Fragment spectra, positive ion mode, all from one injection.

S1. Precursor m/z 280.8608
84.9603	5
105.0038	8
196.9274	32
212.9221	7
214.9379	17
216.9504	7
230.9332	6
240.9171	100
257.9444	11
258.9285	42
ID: Likely inorganic or metal-containing ion. Confidence 0.65. Eluted at 0.3 min.

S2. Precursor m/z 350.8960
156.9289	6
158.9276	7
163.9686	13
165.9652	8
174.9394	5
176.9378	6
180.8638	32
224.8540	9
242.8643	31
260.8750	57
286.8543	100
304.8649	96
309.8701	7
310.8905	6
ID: Likely inorganic or metal-containing ion. Confidence 0.80. Eluted at 0.4 min.

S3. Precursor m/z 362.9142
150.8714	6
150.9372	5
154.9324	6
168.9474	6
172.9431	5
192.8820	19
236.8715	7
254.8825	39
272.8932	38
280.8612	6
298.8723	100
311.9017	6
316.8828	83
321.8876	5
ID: Likely inorganic or metal-containing ion. Confidence 0.80. Eluted at 0.4 min.

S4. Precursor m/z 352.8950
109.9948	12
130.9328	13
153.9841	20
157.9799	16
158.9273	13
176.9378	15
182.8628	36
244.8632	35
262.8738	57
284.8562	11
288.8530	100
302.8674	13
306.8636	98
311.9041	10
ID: Likely inorganic or metal-containing ion. Confidence 0.80. Eluted at 0.5 min.

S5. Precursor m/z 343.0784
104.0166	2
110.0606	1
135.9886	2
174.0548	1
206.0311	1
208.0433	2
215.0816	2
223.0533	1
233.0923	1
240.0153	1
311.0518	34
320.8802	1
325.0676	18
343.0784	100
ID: Likely formula C14H18N2O4S2 ([M+H]+, ion C14H19N2O4S2+). Confidence 0.74. Eluted at 1.5 min.
Fragment ions: 104.0166: C3H6NOS+; 135.9886: C3H6NOS2+; 208.0433: C10H10NO2S+ loss of C4H9NO2S; 215.0816: C12H11N2O2+ loss of C2H8O2S2; 233.0923: C12H13N2O3+ loss of C2H6OS2; 240.0153: C10H10NO2S2+ loss of C4H9NO2; 311.0518: C13H15N2O3S2+ loss of CH4O; 325.0676: C14H17N2O3S2+ loss of H2O; 343.0784: C14H19N2O4S2+ (precursor)

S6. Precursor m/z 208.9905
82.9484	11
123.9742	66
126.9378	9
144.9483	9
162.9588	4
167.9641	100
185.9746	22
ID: Likely inorganic or metal-containing ion. Confidence 0.80. Eluted at 3.0 min.

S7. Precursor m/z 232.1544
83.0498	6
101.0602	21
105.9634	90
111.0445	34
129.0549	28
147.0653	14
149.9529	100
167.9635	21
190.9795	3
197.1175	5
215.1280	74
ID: The ion is C11H22NO4+. Another ion of the same compound would help confirm this. Some main peaks are unassigned, so the spectrum may be mixed. Eluted at 5.8 min.

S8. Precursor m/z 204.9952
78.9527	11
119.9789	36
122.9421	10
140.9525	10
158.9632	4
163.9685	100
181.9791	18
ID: Likely inorganic or metal-containing ion. Confidence 0.80. Eluted at 6.3 min.

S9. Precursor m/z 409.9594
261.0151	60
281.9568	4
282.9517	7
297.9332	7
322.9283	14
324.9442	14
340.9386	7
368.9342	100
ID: Likely inorganic or metal-containing ion. Confidence 0.65. Eluted at 6.7 min.

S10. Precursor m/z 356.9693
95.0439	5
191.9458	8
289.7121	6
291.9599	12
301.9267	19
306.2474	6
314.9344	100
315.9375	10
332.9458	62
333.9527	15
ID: Likely inorganic or metal-containing ion. Confidence 0.80. Eluted at 6.7 min.

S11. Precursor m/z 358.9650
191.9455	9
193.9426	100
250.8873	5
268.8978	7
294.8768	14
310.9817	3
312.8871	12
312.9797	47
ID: Likely inorganic or metal-containing ion. Confidence 0.80. Eluted at 6.8 min.

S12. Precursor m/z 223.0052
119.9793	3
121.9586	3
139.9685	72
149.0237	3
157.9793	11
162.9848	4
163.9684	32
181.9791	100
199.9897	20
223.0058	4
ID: Likely inorganic or metal-containing ion. Confidence 0.80. Eluted at 7.5 min.

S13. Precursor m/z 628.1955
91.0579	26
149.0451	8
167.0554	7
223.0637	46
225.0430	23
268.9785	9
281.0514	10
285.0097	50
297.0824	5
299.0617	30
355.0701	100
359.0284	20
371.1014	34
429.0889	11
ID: Likely siloxane background ion. Confidence 0.95. Eluted at 11.6 min.

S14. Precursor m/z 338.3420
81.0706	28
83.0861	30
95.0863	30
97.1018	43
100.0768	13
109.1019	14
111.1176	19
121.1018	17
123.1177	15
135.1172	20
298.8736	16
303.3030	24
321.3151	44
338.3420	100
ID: Likely formula C22H43NO ([M+H]+, ion C22H44NO+). Confidence 0.95. Eluted at 11.7 min.
Fragment ions: 81.0706: C6H9+; 83.0861: C6H11+; 95.0863: C7H11+; 97.1018: C7H13+; 100.0768: C5H10NO+; 109.1019: C8H13+; 111.1176: C8H15+; 121.1018: C9H13+; 123.1177: C9H15+; 135.1172: C10H15+; 321.3151: C22H41O+ loss of NH3; 338.3420: C22H44NO+ (precursor)

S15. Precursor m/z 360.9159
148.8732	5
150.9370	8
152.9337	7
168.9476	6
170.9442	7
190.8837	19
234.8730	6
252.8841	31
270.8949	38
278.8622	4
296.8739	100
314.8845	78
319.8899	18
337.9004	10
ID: Likely inorganic or metal-containing ion. Confidence 0.80. Eluted at 12.1 min.

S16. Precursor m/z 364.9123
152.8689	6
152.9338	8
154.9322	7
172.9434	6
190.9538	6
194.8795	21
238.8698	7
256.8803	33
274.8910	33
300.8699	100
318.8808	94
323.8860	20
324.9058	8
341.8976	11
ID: Likely inorganic or metal-containing ion. Confidence 0.80. Eluted at 12.2 min.

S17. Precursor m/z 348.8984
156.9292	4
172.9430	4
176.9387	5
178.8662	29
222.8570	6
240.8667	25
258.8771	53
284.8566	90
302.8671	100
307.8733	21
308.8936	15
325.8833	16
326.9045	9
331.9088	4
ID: Likely inorganic or metal-containing ion. Confidence 0.80. Eluted at 12.2 min.

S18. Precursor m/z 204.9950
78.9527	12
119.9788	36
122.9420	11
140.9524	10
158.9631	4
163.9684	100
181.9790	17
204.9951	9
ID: Likely inorganic or metal-containing ion. Confidence 0.80. Eluted at 12.2 min.

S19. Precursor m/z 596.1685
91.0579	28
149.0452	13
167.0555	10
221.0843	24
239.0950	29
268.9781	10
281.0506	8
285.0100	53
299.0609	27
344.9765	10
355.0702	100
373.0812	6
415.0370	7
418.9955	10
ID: Likely siloxane background ion. Confidence 0.95. Eluted at 13.1 min.

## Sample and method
Sample origin: Escherichia coli
Instrument: Q Exactive
Preparation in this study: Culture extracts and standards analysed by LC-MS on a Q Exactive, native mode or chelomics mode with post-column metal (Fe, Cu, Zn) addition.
Run details: treatment: domoic acid; material: culture extract; method: native metabolomics; strain: Nissle
Data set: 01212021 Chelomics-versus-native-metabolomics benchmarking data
Keywords: siderophore, benchmarking, metal-binding, domoic acid
